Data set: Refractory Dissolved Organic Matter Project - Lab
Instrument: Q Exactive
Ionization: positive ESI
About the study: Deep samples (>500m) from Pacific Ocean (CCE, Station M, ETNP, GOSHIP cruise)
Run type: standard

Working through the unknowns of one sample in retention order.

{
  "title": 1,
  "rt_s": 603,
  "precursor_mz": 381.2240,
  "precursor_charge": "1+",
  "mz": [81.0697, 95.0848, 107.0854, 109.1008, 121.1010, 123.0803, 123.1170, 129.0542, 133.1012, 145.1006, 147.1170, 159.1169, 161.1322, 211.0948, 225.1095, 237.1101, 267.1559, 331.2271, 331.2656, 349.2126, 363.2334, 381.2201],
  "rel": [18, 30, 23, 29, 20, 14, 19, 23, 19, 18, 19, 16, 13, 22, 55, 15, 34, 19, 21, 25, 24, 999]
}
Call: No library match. No formula scored well. Low-mass fragments fit 161.1322 C12H17+, 145.1006 C11H13+, 129.0542 C6H9O3+, 123.0803 C8H11O+, 121.1010 C9H13+, 109.1008 C8H13+, 107.0854 C8H11+, 95.0848 C7H11+, 81.0697 C6H9+.

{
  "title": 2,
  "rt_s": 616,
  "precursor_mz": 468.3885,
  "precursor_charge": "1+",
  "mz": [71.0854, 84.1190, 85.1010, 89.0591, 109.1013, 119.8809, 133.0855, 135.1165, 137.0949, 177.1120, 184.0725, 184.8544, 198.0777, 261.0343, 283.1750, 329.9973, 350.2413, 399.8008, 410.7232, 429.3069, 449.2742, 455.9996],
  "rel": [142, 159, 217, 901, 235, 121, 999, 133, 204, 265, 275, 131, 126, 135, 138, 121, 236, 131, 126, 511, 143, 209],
  "annotation": ["C5H11+", "", "C6H13+", "", "C8H13+", "", "", "C10H15+", "C9H13O+", "", "", "", "", "", "", "", "", "", "", "", "", ""]
}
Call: [M+NH4]+ of C24H50O7; a weak lead is Hexaethylene glycol monododecyl ether, CCCCCCCCCCCCOCCOCCOCCOCCOCCOCCO or something close to it. Class: Organooxygen compounds. This scan alone may not settle the call.
Structure candidates for C24H50O7 [M+NH4]+, most likely first: Hexaethylene glycol monododecyl ether, CCCCCCCCCCCCOCCOCCOCCOCCOCCOCCO (52%) | none of these (48%)

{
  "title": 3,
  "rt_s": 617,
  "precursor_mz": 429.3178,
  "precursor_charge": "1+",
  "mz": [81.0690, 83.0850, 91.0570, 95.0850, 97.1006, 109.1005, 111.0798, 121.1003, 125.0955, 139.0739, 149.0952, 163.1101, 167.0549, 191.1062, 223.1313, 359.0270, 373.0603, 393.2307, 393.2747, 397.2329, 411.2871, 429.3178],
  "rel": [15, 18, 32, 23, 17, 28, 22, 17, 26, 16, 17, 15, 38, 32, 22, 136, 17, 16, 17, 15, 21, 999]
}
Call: The ion is C22H46NaO6+. Another ion of the same compound would help confirm this.

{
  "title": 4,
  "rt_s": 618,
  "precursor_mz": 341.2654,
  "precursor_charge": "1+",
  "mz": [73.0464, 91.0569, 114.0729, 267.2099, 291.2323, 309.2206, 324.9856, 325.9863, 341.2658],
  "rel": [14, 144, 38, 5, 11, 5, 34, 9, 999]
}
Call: The ion is C18H38NaO4+. Another ion of the same compound would help confirm this.

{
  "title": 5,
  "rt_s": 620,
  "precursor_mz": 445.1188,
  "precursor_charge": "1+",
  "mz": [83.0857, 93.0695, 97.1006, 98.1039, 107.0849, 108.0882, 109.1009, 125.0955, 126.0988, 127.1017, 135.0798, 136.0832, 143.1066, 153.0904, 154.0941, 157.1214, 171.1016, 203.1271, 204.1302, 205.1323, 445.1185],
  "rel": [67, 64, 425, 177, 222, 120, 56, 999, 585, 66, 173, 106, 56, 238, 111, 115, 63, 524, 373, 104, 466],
  "annotation": ["C6H11+", "C7H9+", "C7H13+", "", "C8H11+", "", "C8H13+", "C8H13O+", "", "", "C9H11O+", "", "C8H15O2+", "C9H13O2+", "", "C9H17O2+", "C9H15O3+", "C10H19O4+", "", "", "C20H26KN2O5S+ precursor"]
}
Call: [M+K]+ of C20H26N2O5S; a weak lead is alacepril, CC(=O)SCC(C)C(=O)N1CCCC1C(=O)NC(Cc1ccccc1)C(=O)O or something close to it. This scan alone may not settle the call.
Structure candidates for C20H26N2O5S [M+K]+, most likely first: alacepril, CC(=O)SCC(C)C(=O)N1CCCC1C(=O)NC(Cc1ccccc1)C(=O)O (56%) | none of these (44%)

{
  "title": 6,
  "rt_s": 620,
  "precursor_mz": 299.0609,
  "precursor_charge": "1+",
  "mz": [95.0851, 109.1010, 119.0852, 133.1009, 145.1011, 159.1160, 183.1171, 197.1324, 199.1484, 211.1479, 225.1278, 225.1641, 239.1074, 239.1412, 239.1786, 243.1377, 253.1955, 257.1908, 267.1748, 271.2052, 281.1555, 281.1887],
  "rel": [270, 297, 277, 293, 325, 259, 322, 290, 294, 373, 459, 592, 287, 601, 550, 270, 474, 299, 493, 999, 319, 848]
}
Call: Ion formula probably C9H15O11+. Possibly formed in the source.

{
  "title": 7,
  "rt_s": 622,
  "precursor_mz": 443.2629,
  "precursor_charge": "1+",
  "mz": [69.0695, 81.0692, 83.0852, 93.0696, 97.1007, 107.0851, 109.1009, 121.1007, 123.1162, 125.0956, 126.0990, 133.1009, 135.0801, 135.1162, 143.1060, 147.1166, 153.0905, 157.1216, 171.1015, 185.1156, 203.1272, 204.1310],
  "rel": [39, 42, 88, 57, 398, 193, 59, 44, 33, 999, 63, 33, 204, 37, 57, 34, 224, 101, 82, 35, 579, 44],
  "annotation": ["", "C6H9+", "C6H11+", "C7H9+", "C7H13+", "C8H11+", "C8H13+", "C9H13+", "", "C8H13O+", "", "", "C9H11O+", "", "C8H15O2+", "", "C9H13O2+", "C9H17O2+", "C9H15O3+", "", "C10H19O4+", ""]
}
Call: Ion C23H39O8+, likely [M+H]+ of C23H38O8; structure open.

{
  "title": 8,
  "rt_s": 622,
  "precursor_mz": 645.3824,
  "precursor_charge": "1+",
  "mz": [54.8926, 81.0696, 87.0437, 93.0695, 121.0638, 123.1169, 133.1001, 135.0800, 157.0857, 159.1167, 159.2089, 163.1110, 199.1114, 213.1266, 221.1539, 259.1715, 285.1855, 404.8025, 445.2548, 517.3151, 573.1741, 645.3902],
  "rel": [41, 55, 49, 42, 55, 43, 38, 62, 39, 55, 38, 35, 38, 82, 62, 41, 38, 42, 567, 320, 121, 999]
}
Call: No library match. No formula scored well. Low-mass fragments fit 163.1110 C11H15O+, 157.0857 C8H13O3+, 135.0800 C9H11O+, 93.0695 C7H9+, 87.0437 C4H7O2+, 81.0696 C6H9+.

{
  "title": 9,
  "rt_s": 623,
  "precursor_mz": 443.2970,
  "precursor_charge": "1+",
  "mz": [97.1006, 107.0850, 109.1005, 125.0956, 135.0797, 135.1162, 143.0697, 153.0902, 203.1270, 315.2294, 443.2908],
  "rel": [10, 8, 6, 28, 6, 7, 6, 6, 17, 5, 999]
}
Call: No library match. Ranked ion formulas (unconfirmed): C22H44NaO7+ (92% of fragment height). Top candidate: [M+Na]+ of C22H44O7. Under C22H44NaO7+: peaks explained: 203.1270 C10H19O4+, 153.0902 C9H13O2+, 143.0697 C7H11O3+, 135.1162 C10H15+, 135.0797 C9H11O+, 125.0956 C8H13O+, 109.1005 C8H13+, 107.0850 C8H11+, 97.1006 C7H13+.

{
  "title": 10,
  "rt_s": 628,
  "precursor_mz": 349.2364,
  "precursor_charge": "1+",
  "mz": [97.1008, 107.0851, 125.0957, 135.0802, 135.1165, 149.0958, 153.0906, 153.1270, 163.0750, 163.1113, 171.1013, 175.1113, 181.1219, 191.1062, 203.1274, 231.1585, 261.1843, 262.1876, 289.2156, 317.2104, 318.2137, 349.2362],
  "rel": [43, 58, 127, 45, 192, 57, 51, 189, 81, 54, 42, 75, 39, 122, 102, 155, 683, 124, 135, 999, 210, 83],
  "annotation": ["C7H13+", "C8H11+", "C8H13O+", "C9H11O+", "C10H15+", "C10H13O+", "C9H13O2+", "C10H17O+", "C10H11O2+", "C11H15O+", "C9H15O3+", "C12H15O+", "", "C12H15O2+", "C10H19O4+", "C12H23O4+", "C17H25O2+ (C4H8O2 lost)", "", "C19H29O2+ (C2H4O2 lost)", "C20H29O3+ (CH4O lost)", "", "C21H33O4+ precursor"]
}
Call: Ion C21H33O4+, likely [M+H]+ of C21H32O4; structure open.

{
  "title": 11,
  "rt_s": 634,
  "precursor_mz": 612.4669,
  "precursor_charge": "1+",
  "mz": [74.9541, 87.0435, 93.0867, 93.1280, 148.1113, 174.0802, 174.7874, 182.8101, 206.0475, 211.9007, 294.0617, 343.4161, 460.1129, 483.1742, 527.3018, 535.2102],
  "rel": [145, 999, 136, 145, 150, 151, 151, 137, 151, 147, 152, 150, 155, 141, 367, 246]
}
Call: The ion is C31H66NO10+. This scan alone may not settle the call.

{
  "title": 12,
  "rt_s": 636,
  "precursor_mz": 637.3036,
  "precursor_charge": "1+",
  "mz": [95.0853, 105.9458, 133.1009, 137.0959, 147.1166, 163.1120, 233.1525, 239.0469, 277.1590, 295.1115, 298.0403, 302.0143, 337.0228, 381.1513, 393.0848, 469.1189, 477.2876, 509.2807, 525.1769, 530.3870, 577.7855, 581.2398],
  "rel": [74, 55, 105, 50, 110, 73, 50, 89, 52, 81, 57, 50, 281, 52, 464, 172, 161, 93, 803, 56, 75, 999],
  "annotation": ["C7H11+", "", "C10H13+", "C9H13O+", "C11H15+", "C11H15O+", "C15H21O2+", "", "", "C22H15O+", "", "", "C11H15O8P2+", "", "C15H23O8P2+", "", "", "C31H42O4P+", "C25H35O8P2+", "", "", "C29H43O8P2+ (C4H8 lost)"]
}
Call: Tentatively CC(C)(C)c1ccc(OP2(=O)OCC3(CO2)COP(=O)(Oc2ccc(C(C)(C)C)cc2C(C)(C)C)OC3)c(C(C)(C)C)c1 (C33H50O8P2, [M+H]+). This scan alone may not settle the call.
Structure candidates for C33H50O8P2 [M+H]+, most likely first: CC(C)(C)c1ccc(OP2(=O)OCC3(CO2)COP(=O)(Oc2ccc(C(C)(C)C)cc2C(C)(C)C)OC3)c(C(C)(C)C)c1 (60%) | none of these (40%)

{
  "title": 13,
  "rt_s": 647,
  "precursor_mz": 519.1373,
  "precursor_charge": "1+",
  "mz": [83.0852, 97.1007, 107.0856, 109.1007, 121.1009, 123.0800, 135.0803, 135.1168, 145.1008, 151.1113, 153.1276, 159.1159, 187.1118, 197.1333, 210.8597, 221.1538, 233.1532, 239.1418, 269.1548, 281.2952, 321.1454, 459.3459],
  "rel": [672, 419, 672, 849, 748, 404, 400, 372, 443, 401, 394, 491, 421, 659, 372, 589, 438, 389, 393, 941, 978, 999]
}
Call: Reads as siloxane background ion. This scan alone may not settle the call.

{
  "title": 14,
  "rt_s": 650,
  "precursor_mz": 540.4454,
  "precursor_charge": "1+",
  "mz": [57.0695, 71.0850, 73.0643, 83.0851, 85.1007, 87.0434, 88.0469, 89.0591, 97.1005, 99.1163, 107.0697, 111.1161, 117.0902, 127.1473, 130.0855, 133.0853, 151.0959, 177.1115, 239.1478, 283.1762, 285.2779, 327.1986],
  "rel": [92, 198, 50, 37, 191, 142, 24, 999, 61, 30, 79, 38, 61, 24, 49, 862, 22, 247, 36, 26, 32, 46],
  "annotation": ["C4H9+", "C5H11+", "C4H9O+", "", "C6H13+", "C4H7O2+", "", "", "C7H13+", "", "C4H11O3+", "", "C6H13O2+", "", "", "", "", "", "", "", "", ""]
}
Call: [M+NH4]+ of C28H58O8; a weak lead is CCCCCCCCCCCCCCOCCOCCOCCOCCOCCOCCOCCO or something close to it. Class: Organooxygen compounds.
Structure candidates for C28H58O8 [M+NH4]+, most likely first: CCCCCCCCCCCCCCOCCOCCOCCOCCOCCOCCOCCO (54%) | none of these (46%)

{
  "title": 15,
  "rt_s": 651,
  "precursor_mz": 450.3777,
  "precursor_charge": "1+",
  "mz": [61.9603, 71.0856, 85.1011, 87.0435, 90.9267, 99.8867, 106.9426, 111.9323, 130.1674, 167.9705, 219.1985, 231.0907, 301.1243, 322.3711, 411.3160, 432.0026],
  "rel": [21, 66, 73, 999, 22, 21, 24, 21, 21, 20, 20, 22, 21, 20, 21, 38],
  "annotation": ["", "C5H11+", "C6H13+", "C4H7O2+", "", "", "", "", "", "", "", "", "", "", "", ""]
}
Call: Ion formula probably C24H52NO6+. Another ion of the same compound would help confirm this.

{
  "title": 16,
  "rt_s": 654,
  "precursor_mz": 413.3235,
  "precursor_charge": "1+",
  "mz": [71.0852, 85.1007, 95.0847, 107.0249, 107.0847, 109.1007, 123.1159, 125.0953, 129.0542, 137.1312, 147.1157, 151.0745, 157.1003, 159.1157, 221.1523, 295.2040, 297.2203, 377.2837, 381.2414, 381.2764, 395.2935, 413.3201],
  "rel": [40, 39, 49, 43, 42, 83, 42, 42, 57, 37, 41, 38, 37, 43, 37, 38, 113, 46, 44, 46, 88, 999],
  "annotation": ["C5H11+", "C6H13+", "C7H11+", "", "C8H11+", "C8H13+", "C9H15+", "C8H13O+", "C6H9O3+", "C10H17+", "C11H15+", "", "", "C12H15+", "", "", "", "", "", "", "", "C22H46NaO5+ precursor"]
}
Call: Ion C22H46NaO5+, likely [M+Na]+ of C22H46O5; structure open. Another ion of the same compound would help confirm this.

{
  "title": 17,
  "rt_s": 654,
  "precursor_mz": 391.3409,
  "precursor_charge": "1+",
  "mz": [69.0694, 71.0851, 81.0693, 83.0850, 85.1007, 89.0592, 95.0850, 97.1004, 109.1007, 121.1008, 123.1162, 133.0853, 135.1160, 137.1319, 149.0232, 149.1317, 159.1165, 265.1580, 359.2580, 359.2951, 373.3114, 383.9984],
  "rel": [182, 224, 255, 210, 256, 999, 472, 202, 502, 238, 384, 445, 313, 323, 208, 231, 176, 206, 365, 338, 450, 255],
  "annotation": ["C5H9+", "C5H11+", "C6H9+", "C6H11+", "C6H13+", "", "C7H11+", "C7H13+", "C8H13+", "C9H13+", "C9H15+", "", "C10H15+", "C10H17+", "", "C11H17+", "C12H15+", "", "", "", "", ""]
}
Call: Ion C22H47O5+, likely [M+H]+ of C22H46O5; structure open.
Structure candidates for C22H46O5 [M+H]+, most likely first: 2-[2-[2-(2-tetradecoxyethoxy)ethoxy]ethoxy]ethanol, CCCCCCCCCCCCCCOCCOCCOCCOCCO (43%) | none of these (57%)

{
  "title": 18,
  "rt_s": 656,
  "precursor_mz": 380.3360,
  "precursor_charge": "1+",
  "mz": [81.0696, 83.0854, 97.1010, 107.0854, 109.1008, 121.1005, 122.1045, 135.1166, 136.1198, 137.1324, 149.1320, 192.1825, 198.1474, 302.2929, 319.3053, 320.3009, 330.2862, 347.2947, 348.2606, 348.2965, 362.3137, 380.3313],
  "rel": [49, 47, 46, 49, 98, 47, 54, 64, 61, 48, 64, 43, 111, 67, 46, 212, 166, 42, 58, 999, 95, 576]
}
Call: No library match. No formula scored well. Low-mass fragments fit 149.1320 C11H17+, 135.1166 C10H15+, 109.1008 C8H13+.

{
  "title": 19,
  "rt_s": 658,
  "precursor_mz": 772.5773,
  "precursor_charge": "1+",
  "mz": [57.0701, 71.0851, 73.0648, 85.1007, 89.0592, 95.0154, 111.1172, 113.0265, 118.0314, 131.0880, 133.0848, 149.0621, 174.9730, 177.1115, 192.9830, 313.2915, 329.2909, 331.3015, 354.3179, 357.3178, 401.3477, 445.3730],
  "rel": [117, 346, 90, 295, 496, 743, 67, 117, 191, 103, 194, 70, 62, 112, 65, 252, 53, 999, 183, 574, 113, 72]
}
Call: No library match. No formula scored well. Low-mass fragments fit 89.0592 C4H9O2+, 85.1007 C6H13+, 73.0648 C4H9O+, 71.0851 C5H11+, 57.0701 C4H9+. Commonly read as 89.0592 (polyethylene glycol unit), though other structures fit.

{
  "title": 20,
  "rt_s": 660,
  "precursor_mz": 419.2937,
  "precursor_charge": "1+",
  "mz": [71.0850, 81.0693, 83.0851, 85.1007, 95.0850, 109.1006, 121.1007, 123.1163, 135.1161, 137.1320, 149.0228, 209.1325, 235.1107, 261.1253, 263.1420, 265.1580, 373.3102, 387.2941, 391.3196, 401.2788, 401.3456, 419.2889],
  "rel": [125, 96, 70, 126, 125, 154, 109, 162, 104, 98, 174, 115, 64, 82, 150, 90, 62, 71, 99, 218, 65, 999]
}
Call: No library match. No formula scored well. Low-mass fragments fit 137.1320 C10H17+, 135.1161 C10H15+, 123.1163 C9H15+, 121.1007 C9H13+, 109.1006 C8H13+, 95.0850 C7H11+, 85.1007 C6H13+, 83.0851 C6H11+, 81.0693 C6H9+, 71.0850 C5H11+.

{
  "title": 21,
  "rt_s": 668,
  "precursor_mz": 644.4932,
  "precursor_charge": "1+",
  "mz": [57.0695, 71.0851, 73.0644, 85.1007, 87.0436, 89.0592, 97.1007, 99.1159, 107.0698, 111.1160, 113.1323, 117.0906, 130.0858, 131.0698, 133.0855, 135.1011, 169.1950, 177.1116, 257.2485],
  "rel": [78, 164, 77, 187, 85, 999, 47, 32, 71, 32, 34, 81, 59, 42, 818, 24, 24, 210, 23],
  "annotation": ["C4H9+", "C5H11+", "C4H9O+", "C6H13+", "C4H7O2+", "C4H9O2+", "C7H13+", "", "C4H11O3+", "", "", "C6H13O2+", "", "C6H11O3+", "C6H13O3+", "", "", "C8H17O4+", ""]
}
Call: [M+NH4]+ of C32H66O11; a weak lead is CCCCCCCCCCCCOCCOCCOCCOCCOCCOCCOCCOCCOCCOCCO or something close to it. Class: Organooxygen compounds.
Structure candidates for C32H66O11 [M+NH4]+, most likely first: CCCCCCCCCCCCOCCOCCOCCOCCOCCOCCOCCOCCOCCOCCO (33%) | none of these (67%)

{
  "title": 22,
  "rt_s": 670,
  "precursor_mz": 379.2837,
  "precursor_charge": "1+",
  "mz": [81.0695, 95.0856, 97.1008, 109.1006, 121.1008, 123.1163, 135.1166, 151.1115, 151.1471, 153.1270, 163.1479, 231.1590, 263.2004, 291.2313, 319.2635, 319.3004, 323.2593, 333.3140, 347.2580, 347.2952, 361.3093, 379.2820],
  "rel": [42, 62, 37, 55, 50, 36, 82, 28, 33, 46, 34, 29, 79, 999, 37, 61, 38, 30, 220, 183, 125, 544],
  "annotation": ["C6H9+", "C7H11+", "", "C8H13+", "C9H13+", "", "C10H15+", "", "", "C10H17O+", "", "", "C17H27O2+", "C19H31O2+ (C4H8O2 lost)", "", "", "", "", "", "", "", "C23H39O4+ precursor"]
}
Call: Ion formula probably C23H39O4+.
